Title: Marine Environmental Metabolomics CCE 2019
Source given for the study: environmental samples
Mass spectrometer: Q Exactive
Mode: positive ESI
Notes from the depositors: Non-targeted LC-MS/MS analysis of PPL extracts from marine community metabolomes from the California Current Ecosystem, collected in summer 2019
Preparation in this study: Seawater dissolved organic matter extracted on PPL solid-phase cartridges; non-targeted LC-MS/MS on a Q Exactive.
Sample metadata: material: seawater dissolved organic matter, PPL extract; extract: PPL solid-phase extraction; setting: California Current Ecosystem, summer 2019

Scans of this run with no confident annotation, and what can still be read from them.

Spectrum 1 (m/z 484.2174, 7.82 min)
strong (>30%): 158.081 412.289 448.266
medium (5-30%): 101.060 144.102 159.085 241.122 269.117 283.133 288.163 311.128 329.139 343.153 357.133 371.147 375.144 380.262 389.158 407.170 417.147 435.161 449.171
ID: Ion formula C23H34NO10+; adduct and structure open.

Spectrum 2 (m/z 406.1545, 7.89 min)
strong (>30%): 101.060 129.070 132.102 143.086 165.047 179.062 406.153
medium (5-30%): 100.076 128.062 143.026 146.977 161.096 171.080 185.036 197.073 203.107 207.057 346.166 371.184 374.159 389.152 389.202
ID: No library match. Formula: undetermined. By mass alone: 143.086 C11H11+, 132.102 C6H14NO2+, 129.070 C10H9+, 101.060 C5H9O2+, 100.076 C5H10NO+.

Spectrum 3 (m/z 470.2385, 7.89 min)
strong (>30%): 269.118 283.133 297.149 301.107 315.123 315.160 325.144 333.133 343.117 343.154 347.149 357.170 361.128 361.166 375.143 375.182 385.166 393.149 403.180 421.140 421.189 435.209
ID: Ion formula C23H36NO9+; adduct and structure open. Much of the strong signal is not assigned to this ion.

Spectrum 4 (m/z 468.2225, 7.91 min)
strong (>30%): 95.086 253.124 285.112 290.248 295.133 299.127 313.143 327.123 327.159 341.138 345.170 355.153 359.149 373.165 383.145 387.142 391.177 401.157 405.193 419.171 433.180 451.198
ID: Ion formula C23H34NO9+; adduct and structure open.

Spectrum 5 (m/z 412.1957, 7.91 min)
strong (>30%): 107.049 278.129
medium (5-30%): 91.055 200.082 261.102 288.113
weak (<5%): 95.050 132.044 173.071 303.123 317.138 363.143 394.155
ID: Ion formula probably C20H30NO8+. This scan alone may not settle the call.

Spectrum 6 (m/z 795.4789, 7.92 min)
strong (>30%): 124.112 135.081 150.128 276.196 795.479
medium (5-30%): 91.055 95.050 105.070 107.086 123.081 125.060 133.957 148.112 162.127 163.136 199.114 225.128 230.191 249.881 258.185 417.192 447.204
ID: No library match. Formula: undetermined. By mass alone: 150.128 C10H16N+, 135.081 C9H11O+, 125.060 C7H9O2+, 124.112 C8H14N+, 123.081 C8H11O+, 107.086 C8H11+, 105.070 C8H9+, 95.050 C6H7O+, 91.055 C7H7+.

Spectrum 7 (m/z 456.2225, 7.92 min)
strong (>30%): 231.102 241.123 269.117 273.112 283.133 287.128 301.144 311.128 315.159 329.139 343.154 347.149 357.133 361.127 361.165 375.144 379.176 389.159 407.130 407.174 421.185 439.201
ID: Ion C22H34NO9+, likely [M+NH4]+ of C22H30O9; structure open.

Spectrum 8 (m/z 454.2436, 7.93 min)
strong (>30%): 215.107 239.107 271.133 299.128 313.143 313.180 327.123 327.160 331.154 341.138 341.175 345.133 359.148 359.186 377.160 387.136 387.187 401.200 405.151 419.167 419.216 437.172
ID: Ion C23H36NO8+, likely [M+NH4]+ of C23H32O8; structure open.

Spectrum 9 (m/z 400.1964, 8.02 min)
strong (>30%): 203.107 [C13H15O2+] 213.091 [C14H13O2+] 217.122 [C14H17O2+] 231.102 245.117 263.128 [C15H19O4+] 273.112 [C16H17O4+] 277.144 [C16H21O4+] 287.128 [C17H19O4+] 291.123 [C16H19O5+] 305.138 [C17H21O5+ (C2H9NO3 lost)] 319.118 323.149 333.134 [C18H21O6+ (CH9NO2 lost)] 333.170 337.165 [C18H25O6+ (CH5NO2 lost)] 351.144 365.159 383.169
medium (5-30%): 227.108 259.096 259.133 [C16H19O3+]
ID: Ion C19H30NO8+, likely [M+NH4]+ of C19H26O8; structure open.

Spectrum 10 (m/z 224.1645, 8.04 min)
strong (>30%): 206.154 [C13H20NO+ (H2O lost)] 224.165 [C13H22NO2+ (precursor)]
medium (5-30%): 113.964 150.091 [C9H12NO+ (C4H10O lost)] 164.105 166.095 192.110 206.125
weak (<5%): 81.071 [C6H9+] 93.071 [C7H9+] 107.086 [C8H11+] 122.105 135.118 [C10H15+ (C3H7NO2 lost)] 136.076 [C8H10NO+ (C5H12O lost)] 136.121 146.105 160.120 163.099 164.070 165.091 [C10H13O2+ (C3H9N lost)] 178.122 207.138 [C13H19O2+ (NH3 lost)]
ID: Ion C13H22NO2+, likely [M+H]+ of C13H21NO2; structure open.

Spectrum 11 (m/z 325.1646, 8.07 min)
strong (>30%): 99.081 [C6H11O+] 137.060 [C8H9O2+] 167.071 [C9H11O3+] 177.091 [C11H13O2+] 187.112 [C13H15O+] 205.122 [C13H17O2+] 215.107 [C14H15O2+] 233.117 [C14H17O3+ (C3H8O3 lost)] 247.133 [C15H19O3+ (C2H6O3 lost)] 251.128 [C14H19O4+ (C3H6O2 lost)] 275.128 [C16H19O4+ (CH6O2 lost)]
medium (5-30%): 81.071 [C6H9+] 109.065 [C7H9O+] 159.117 [C12H15+] 173.096 [C12H13O+] 181.086 [C10H13O3+] 191.107 [C12H15O2+] 219.138 229.122 [C15H17O2+ (C2H8O4 lost)] 257.117 293.138 307.154 [C17H23O5+ (H2O lost)]
ID: Ion C17H25O6+, likely [M+H]+ of C17H24O6; structure open.

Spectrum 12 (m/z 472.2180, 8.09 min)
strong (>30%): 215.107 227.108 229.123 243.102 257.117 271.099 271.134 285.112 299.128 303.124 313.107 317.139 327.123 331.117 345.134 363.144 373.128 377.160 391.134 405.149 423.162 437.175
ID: Ion C22H34NO10+, likely [M+NH4]+ of C22H30O10; structure open.

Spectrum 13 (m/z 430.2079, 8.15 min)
strong (>30%): 96.081 112.076
medium (5-30%): 81.034 [C5H5O+] 81.071 [C6H9+] 91.055 [C7H7+] 93.070 [C7H9+] 95.050 [C6H7O+] 95.086 [C7H11+] 105.070 [C8H9+] 107.086 [C8H11+] 109.065 [C7H9O+] 109.102 [C8H13+] 119.086 [C9H11+] 121.065 [C8H9O+] 121.101 [C9H13+] 124.076 126.092 133.101 [C10H13+] 135.081 [C9H11O+] 145.101 [C11H13+] 321.133 381.154
ID: Ion formula probably C20H32NO9+.

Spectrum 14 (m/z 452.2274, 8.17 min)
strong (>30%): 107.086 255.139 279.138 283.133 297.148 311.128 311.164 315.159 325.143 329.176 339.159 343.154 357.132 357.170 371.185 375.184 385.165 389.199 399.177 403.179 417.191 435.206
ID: Ion C23H34NO8+, likely [M+NH4]+ of C23H30O8; structure open.

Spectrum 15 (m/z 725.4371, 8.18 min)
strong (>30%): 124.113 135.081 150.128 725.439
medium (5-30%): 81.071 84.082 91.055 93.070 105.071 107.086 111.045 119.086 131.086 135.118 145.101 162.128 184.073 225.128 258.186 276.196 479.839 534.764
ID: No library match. Formula: undetermined. By mass alone: 162.128 C11H16N+, 150.128 C10H16N+, 145.101 C11H13+, 135.118 C10H15+, 135.081 C9H11O+, 131.086 C10H11+, 124.113 C8H14N+, 119.086 C9H11+, 111.045 C6H7O2+, 107.086 C8H11+, 105.071 C8H9+, 93.070 C7H9+, 81.071 C6H9+.
